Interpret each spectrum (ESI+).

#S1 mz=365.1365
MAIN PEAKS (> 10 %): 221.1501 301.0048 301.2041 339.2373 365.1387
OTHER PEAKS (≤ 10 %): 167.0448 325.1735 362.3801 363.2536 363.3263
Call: Best ion formula, uncertain: C20H22NaO5+. This ion alone may not settle the call. It comes off at 261 s.

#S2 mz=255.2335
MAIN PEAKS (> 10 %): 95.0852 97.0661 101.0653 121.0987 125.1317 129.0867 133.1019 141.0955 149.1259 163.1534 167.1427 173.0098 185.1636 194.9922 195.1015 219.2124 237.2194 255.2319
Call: Best ion formula, uncertain: C16H31O2+. A better scan would help confirm this. It comes off at 221 s.

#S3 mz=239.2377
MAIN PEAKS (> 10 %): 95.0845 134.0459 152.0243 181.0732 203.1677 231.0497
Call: Best ion formula, uncertain: C16H31O+. A better scan would help confirm this. It comes off at 157 s.

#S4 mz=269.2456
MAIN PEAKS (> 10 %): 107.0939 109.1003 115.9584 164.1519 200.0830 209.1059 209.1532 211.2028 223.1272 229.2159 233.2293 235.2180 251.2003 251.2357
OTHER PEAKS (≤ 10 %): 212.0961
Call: Ion C17H33O2+, likely [M+H]+ of C17H32O2; structure open. Much of the strong signal is not assigned to this ion. It comes off at 205 s.

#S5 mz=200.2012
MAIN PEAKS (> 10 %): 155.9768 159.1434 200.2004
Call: Best ion formula, uncertain: C12H26NO+. A better scan would help confirm this. It comes off at 271 s.

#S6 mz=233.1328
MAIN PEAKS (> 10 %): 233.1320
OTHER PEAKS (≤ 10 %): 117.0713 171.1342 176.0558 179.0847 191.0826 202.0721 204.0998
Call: The ion is C18H17+. A better scan would help confirm this. It comes off at 246 s.

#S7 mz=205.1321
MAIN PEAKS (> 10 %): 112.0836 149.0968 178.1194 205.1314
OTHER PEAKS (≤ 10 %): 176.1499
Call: Best ion formula, uncertain: C10H18N2NaO+. A better scan would help confirm this. It comes off at 198 s.
Assigned peaks: m/z 205.1314 precursor; m/z 178.1194 C9H17NNaO+; m/z 149.0968 C10H13O+

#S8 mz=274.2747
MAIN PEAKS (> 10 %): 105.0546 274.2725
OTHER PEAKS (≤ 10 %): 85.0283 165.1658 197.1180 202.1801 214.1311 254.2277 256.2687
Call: Best ion formula, uncertain: C16H36NO2+. A better scan would help confirm this. It comes off at 281 s.

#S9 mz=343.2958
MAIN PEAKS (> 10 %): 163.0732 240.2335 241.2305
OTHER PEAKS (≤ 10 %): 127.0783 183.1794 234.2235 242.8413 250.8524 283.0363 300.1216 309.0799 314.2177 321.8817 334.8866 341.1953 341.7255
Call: Best ion formula, uncertain: C19H39N2O3+. A better scan would help confirm this. It comes off at 277 s.
Assigned peaks: m/z 240.2335 C15H30NO+

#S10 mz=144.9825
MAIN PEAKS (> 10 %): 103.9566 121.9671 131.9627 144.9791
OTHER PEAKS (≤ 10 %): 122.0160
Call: Reads as inorganic or metal-containing ion. It comes off at 276 s.

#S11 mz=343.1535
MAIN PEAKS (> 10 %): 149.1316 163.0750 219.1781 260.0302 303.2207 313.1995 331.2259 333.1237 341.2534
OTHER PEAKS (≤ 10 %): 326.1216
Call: Best ion formula, uncertain: C20H23O5+. It comes off at 229 s.

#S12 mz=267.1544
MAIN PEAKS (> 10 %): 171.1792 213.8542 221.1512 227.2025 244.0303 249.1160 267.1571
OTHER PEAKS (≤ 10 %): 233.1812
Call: Best ion formula, uncertain: C13H24NaO4+. A better scan would help confirm this. It comes off at 294 s.

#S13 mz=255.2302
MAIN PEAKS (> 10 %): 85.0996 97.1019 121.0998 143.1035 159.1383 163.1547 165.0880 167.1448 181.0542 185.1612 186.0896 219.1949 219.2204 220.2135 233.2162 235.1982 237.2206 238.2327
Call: A weak lead: FA 16:1, C16H30O2, [M+H]+. Much of the strong signal is not assigned to this ion. It comes off at 153 s.

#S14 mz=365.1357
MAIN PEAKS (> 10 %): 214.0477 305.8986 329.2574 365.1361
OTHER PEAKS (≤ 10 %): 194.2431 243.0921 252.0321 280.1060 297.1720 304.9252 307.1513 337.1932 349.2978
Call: Best ion formula, uncertain: C20H22NaO5+. This ion alone may not settle the call. It comes off at 160 s.

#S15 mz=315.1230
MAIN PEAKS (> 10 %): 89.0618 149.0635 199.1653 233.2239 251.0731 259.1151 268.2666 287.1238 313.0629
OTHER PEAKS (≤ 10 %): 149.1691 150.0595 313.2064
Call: Best ion formula, uncertain: C18H19O5+. A better scan would help confirm this. Much of the strong signal is not assigned to this ion. It comes off at 198 s.

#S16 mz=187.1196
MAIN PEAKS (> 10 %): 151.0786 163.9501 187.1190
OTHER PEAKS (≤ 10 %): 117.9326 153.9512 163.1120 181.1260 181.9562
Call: The ion is C10H16N2Na+. This ion alone may not settle the call. It comes off at 255 s.

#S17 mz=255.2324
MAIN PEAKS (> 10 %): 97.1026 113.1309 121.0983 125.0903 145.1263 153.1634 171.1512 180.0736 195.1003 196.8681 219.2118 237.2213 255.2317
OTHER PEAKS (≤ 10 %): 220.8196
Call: Ion C16H31O2+, likely [M+H]+ of C16H30O2; structure open. It comes off at 261 s.

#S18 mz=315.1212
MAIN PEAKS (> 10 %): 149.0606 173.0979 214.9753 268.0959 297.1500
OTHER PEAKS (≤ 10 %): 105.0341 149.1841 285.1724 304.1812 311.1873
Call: [M+H]+ of C18H18O5, probably Diethylene glycol dibenzoate, O=C(OCCOCCOC(=O)c1ccccc1)c1ccccc1. It comes off at 229 s.
Ranked candidates for C18H18O5 [M+H]+: Diethylene glycol dibenzoate, O=C(OCCOCCOC(=O)c1ccccc1)c1ccccc1 0.73; not listed 0.27
Assigned peaks: m/z 149.0606 C9H9O2+ (piece *CCOC(=O)c1ccccc1); m/z 105.0341 C7H5O+ benzoyl

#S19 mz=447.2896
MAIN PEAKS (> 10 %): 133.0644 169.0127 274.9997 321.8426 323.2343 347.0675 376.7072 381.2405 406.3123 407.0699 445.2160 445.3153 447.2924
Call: Best ion formula, uncertain: C21H44NaO8+. This ion alone may not settle the call. Much of the strong signal is not assigned to this ion. It comes off at 245 s.

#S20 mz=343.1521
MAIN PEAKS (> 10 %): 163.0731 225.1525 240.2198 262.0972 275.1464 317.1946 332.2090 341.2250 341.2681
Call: Best ion formula, uncertain: C20H23O5+. A better scan would help confirm this. Much of the strong signal is not assigned to this ion. It comes off at 160 s.

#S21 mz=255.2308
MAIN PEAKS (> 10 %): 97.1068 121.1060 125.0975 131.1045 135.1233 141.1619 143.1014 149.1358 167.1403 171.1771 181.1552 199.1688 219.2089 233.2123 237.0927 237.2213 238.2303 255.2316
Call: Ion C16H31O2+, likely [M+H]+ of C16H30O2; structure open. Much of the strong signal is not assigned to this ion. It comes off at 191 s.

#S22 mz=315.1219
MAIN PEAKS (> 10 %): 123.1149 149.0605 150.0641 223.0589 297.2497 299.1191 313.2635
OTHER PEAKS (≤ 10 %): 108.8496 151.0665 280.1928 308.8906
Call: Best ion formula, uncertain: C18H19O5+. It comes off at 161 s.
Ranked candidates for C18H18O5 [M+H]+: Diethylene glycol dibenzoate, O=C(OCCOCCOC(=O)c1ccccc1)c1ccccc1 0.14; not listed 0.86
Assigned peaks: m/z 223.0589 C11H11O5+; m/z 149.0605 C9H9O2+

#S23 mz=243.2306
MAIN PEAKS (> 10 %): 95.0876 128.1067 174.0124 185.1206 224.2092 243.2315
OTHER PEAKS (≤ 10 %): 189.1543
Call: Best ion formula, uncertain: C15H31O2+. A better scan would help confirm this. It comes off at 154 s.

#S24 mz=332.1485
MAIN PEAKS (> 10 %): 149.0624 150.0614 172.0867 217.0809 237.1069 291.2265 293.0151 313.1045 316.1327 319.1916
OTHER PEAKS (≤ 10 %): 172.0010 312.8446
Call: Best ion formula, uncertain: C18H22NO5+. Much of the strong signal is not assigned to this ion. It comes off at 210 s.

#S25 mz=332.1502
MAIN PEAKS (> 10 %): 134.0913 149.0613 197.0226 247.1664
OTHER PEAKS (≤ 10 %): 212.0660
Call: Best ion formula, uncertain: C18H22NO5+. A better scan would help confirm this. Much of the strong signal is not assigned to this ion. It comes off at 162 s.

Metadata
MS platform: maXis
Run type: blank
Project: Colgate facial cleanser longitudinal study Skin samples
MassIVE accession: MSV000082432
